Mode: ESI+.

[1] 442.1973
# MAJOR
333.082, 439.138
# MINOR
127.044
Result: Tentative composition C23H28N3O6+. A better scan would help confirm this. Much of the strong signal is not assigned to this ion. RT 4.3 min.

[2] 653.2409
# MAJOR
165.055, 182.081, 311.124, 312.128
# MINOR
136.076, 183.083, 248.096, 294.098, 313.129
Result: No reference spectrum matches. Ranked ion formulas (unconfirmed): C26H41N2O17+ (score 0.27, explains 89%). Fragments with one fitting formula: 136.076 C8H10NO+. RT 0.6 min.

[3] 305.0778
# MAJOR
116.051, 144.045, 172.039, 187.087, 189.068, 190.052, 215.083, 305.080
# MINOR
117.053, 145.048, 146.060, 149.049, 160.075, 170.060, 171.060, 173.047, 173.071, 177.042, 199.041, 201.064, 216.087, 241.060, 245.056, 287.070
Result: Tentatively 2-(2-oxo-1,2-dihydroquinoline-4-carboxamido)succinic acid, O=C(O)CC(NC(=O)c1cc(O)nc2ccccc12)C(=O)O or a related isomer (C14H12N2O6, [M+H]+). Likely class: Carboxylic acids and derivatives. RT 1.5 min.
Chance of each structure for C14H12N2O6 [M+H]+: 2-(2-oxo-1,2-dihydroquinoline-4-carboxamido)succinic acid, O=C(O)CC(NC(=O)c1cc(O)nc2ccccc12)C(=O)O: 26%; none of these: 74%
Annotated peaks: 305.080 C14H13N2O6+ (precursor); 245.056 C12H9N2O4+; 241.060 C10H11NO6+•; 215.083 C12H11N2O2+; 187.087 C11H11N2O+; 173.071 C10H9N2O+; 172.039 C10H6NO2+; 144.045 C9H6NO+; 116.051 C8H6N+

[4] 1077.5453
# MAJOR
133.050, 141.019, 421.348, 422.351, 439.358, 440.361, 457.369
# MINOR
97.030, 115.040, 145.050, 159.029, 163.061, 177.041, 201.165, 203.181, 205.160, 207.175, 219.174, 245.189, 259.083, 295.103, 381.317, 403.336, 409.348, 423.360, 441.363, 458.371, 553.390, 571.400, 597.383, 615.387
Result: Tentatively CC1(C)CC2C3=CCC4C5(C)CCC(OC6OC(C(=O)O)C(O)C(O)C6OC6OC(CO)C(O)C(O)C6O)C(C)(CO)C5CCC4(C)C3(C)CCC2(C)C(OC2OCC(O)C(OC3OCC(O)C(O)C3O)C2O)C1O or a related isomer (C52H84O23, [M+H]+). RT 4.4 min.
Annotated peaks: 597.383 C36H53O7+; 457.369 C30H49O3+; 439.358 C30H47O2+; 421.348 C30H45O+; 409.348 C29H45O+; 403.336 C30H43+; 381.317 C27H41O+; 295.103 C11H19O9+; 259.083 C11H15O7+; 207.175 C14H23O+; 205.160 C14H21O+; 203.181 C15H23+; 201.165 C15H21+; 177.041 C6H9O6+; 163.061 C6H11O5+; 159.029 C6H7O5+; 145.050 C6H9O4+; 141.019 C6H5O4+; 133.050 C5H9O4+; 115.040 C5H7O3+

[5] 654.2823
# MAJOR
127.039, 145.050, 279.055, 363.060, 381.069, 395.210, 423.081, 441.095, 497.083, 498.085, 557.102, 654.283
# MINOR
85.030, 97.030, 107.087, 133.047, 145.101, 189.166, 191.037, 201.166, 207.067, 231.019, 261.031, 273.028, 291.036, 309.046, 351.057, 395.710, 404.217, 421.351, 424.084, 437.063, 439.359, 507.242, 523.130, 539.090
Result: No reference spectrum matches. Formula: undetermined. Fragments with one fitting formula: 145.101 C11H13+, 97.030 C5H5O2+, 85.030 C4H5O2+. RT 4.2 min.

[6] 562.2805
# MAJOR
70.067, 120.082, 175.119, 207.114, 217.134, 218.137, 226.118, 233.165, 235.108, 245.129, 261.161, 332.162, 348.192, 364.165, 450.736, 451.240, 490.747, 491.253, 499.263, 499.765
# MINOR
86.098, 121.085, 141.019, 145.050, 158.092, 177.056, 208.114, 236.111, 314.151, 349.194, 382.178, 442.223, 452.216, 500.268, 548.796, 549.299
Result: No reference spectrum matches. Formula: undetermined. Fragments with one fitting formula: 120.082 C8H10N+, 86.098 C5H12N+. Possible markers: 120.082 (phenylalanine immonium). RT 4.1 min.

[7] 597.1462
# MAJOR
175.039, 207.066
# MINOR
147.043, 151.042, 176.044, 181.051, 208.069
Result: Tentative composition C26H29O16+. RT 3.6 min.
Annotated peaks: 207.066 C11H11O4+; 181.051 C9H9O4+; 175.039 C10H7O3+

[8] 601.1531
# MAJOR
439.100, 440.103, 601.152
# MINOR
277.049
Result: C27H30NaO14+; most likely C27H30O14 as [M+Na]+. No structure assigned. Another ion of the same compound would help confirm this. RT 3.0 min.
Annotated peaks: 601.152 C27H30NaO14+ (precursor); 439.100 C21H20NaO9+; 277.049 C15H10NaO4+

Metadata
Source given for the study: food metagenome
Mass spectrometer: maXis
Run details: extract: ethanol-water (9:1); material: beverage; setting: liquid; food category: beverage_nonalcoholic; method: C18 reverse phase UHPLC, ESI positive, Bruker maXis impact HD
Project: GFOP - Food - Beverage - Data set 1
Keywords: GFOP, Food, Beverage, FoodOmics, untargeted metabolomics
